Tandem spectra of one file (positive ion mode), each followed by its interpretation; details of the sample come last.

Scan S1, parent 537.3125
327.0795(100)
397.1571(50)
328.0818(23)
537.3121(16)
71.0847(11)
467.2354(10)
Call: Ion C33H46O4P+, likely [M+H]+ of C33H45O4P; structure open. Observed at 1211 s.

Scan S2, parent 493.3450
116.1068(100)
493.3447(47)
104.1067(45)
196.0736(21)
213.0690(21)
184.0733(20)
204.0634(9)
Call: By mass alone: 116.1068 C6H14NO+, 104.1067 C5H14NO+. Possible markers: 104.1067 (choline). Observed at 780 s.

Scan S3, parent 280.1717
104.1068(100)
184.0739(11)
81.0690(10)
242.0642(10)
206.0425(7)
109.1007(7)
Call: By mass alone: 109.1007 C8H13+, 104.1068 C5H14NO+, 81.0690 C6H9+. Possible markers: 104.1068 (choline). Ranked ion formulas (unconfirmed): C16H26NOS+, score 0.34. Observed at 766 s.

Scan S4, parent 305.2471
305.2475(100) precursor
93.0694(42) C7H9+
91.0537(28) C7H7+
121.1012(28) C9H13+ (loss of C11H20O2)
81.0693(25) C6H9+
105.0695(24) C8H9+
119.0857(23) C9H11+ (loss of C11H22O2)
147.1168(20) C11H15+ (loss of C9H18O2)
133.1010(19) C10H13+ (loss of C10H20O2)
135.1164(10) C10H15+ (loss of C10H18O2)
303.2315(10)
109.1009(9) C8H13+ (loss of C12H20O2)
145.1007(9) C11H13+ (loss of C9H20O2)
207.1389(8)
137.1315(7) C10H17+ (loss of C10H16O2)
161.1326(7) C12H17+ (loss of C8H16O2)
67.0536(7) C5H7+
163.1484(6) C12H19+ (loss of C8H14O2)
Call: Tentatively the lipid FA 20:4 (C20H32O2, [M+H]+). Confidence 0.54. Observed at 820 s.

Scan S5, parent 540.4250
540.4247(100) precursor
283.2633(65) C18H35O2+
340.3215(62) C21H42NO2+
102.0911(41) C5H12NO+
81.0693(11) C6H9+
128.1067(3) C7H14NO+
Call: Ion formula probably C31H58NO6+. Confidence 0.90. Observed at 893 s.

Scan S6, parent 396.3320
379.3054(100) C20H43O6+ (loss of NH3)
89.0596(42) C4H9O2+
133.0858(27) C6H13O3+
239.1493(25) C10H23O6+ (loss of C10H23N)
177.1124(15) C8H17O4+
71.0851(5) C5H11+
273.2438(5)
Call: [M+NH4]+ of C20H42O6; a weak lead is 2-[2-[2-[2-(2-decoxyethoxy)ethoxy]ethoxy]ethoxy]ethanol, CCCCCCCCCCOCCOCCOCCOCCOCCO or something close to it. Likely class: Organooxygen compounds. Confidence 0.50. Observed at 756 s.
Possible structures for C20H42O6 [M+NH4]+ (probability): 0.35 2-[2-[2-[2-(2-decoxyethoxy)ethoxy]ethoxy]ethoxy]ethanol, CCCCCCCCCCOCCOCCOCCOCCOCCO; 0.11 CC(C)CCCCCCCOCCOCCOCCOCCOCCO; 0.05 CCCCCCC(C)CCOCCOCCOCCOCCOCCO; 0.05 CCCCC(C)CCCCOCCOCCOCCOCCOCCO; 0.05 CCCCCCCC(C)COCCOCCOCCOCCOCCO; 0.39 none of these

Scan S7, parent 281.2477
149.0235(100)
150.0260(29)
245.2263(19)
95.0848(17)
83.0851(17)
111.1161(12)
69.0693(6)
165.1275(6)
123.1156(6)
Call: Ion formula probably C18H33O2+. Much of the strong signal is not assigned to this ion. Observed at 812 s.

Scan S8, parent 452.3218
155.0701(100) C8H11O3+
317.1964(70)
163.1328(57) C8H19O3+
89.0594(52) C4H9O2+
273.1697(35)
435.2951(31) C22H43O8+ (loss of NH3)
217.1070(31) C10H17O5+
111.0441(25) C6H7O2+
255.1597(24)
452.3220(18) precursor
101.0958(17) C6H13O+
173.0809(15) C8H13O4+
83.0480(4)
Call: [M+NH4]+ of C22H42O8; best candidate, uncertain: Bis[2-(2-butoxyethoxy)ethyl] hexandioate, CCCCOCCOCCOC(=O)CCCCC(=O)OCCOCCOCCCC. Confidence 0.58. Observed at 769 s.
Possible structures for C22H42O8 [M+NH4]+ (probability): 0.58 Bis[2-(2-butoxyethoxy)ethyl] hexandioate, CCCCOCCOCCOC(=O)CCCCC(=O)OCCOCCOCCCC; 0.05 bis[2-[2-(2-methylpropoxy)ethoxy]ethyl] hexanedioate, CC(C)COCCOCCOC(=O)CCCCC(=O)OCCOCCOCC(C)C; 0.37 none of these

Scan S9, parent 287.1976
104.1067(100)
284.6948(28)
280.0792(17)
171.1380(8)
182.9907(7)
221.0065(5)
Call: By mass alone: 171.1380 C10H19O2+, 104.1067 C5H14NO+. Possible markers: 104.1067 (choline). Observed at 860 s.

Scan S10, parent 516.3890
104.1071(100) C5H14NO+
132.1019(39) C6H14NO2+
516.3904(22) precursor
105.1099(9)
86.0958(8) C5H12N+
73.0278(6) C3H5O2+
Call: [M+H]+ of C28H53NO7; a weak lead is LDGCC 18:1, CCCCCCCCC=CCCCCCCCC(=O)OCC(O)COC(OCC[N+](C)(C)C)C(=O)[O-] or something close to it. Confidence 0.63. Observed at 823 s.
Possible structures for C28H53NO7 [M+H]+ (probability): 0.63 LDGCC 18:1, CCCCCCCCC=CCCCCCCCC(=O)OCC(O)COC(OCC[N+](C)(C)C)C(=O)[O-]; 0.37 none of these

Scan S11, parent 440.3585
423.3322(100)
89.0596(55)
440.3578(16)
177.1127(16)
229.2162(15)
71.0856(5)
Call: Precursor loses NH3 to 423.3322. By mass alone: 89.0596 C4H9O2+, 71.0856 C5H11+. Possible markers: 89.0596 (polyethylene glycol unit). Observed at 756 s.

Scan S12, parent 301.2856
240.2327(100) C15H30NO+ (loss of C2H7NO)
301.2853(23) precursor
137.0598(13)
95.0854(6) C7H11+
81.0697(4) C6H9+
85.1009(3)
Call: Ion C17H37N2O2+, likely [M+H]+ of C17H36N2O2; structure open. Confidence 0.89. Observed at 616 s.
Possible structures (probability): 0.30 lauramidopropyl dimethylamine oxide, CCCCCCCCCCCC(=O)NCCC[N+](C)(C)[O-] as [M+H]+; 0.11 3-(dodecanoylamino)propyl-hydroxy-dimethylazanium, CCCCCCCCCCCC(=O)NCCC[N+](C)(C)O as [M]+; 0.07 N-[3-(2-hydroxyethylamino)propyl]dodecanamide, CCCCCCCCCCCC(=O)NCCCNCCO as [M+H]+; 0.06 N-[3-(2-aminoethoxy)propyl]dodecanamide, CCCCCCCCCCCC(=O)NCCCOCCN as [M+H]+; 0.06 N-[2-(2-hydroxyethylamino)ethyl]tridecanamide, CCCCCCCCCCCCC(=O)NCCNCCO as [M+H]+; 0.40 none of these

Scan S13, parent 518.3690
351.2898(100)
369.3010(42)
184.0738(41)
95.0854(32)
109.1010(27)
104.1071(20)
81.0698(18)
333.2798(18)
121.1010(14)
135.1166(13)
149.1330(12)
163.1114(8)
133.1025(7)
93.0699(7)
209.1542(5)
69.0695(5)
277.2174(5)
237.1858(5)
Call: By mass alone: 163.1114 C11H15O+, 135.1166 C10H15+, 121.1010 C9H13+, 109.1010 C8H13+, 104.1071 C5H14NO+, 95.0854 C7H11+, 93.0699 C7H9+, 81.0698 C6H9+, 69.0695 C5H9+. Possible markers: 104.1071 (choline). Observed at 739 s.

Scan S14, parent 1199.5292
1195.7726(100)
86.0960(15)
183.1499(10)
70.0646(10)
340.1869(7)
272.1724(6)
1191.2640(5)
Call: By mass alone: 86.0960 C5H12N+, 70.0646 C4H8N+. Possible markers: 86.0960 (leucine or isoleucine immonium). Observed at 590 s.

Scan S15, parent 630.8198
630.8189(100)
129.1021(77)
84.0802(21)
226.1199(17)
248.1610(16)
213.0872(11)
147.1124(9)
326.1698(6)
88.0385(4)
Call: By mass alone: 147.1124 C6H15N2O2+, 129.1021 C6H13N2O+, 88.0385 C3H6NO2+, 84.0802 C5H10N+. Possible markers: 84.0802 (lysine or pipecolate immonium). Observed at 312 s.

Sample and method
Sample origin: Montastraea cavernosa
Mass spectrometer: impact II
Preparation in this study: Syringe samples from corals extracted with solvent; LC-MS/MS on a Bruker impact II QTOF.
Sample metadata: material: coral syringe sample
Project: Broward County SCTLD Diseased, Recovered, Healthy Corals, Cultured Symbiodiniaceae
Keywords: Stony Coral Tissue Loss Disease, Montastraea cavernosa, Cultured Symbiodiniaceae, Field Corals, Corals, Broward County
Repository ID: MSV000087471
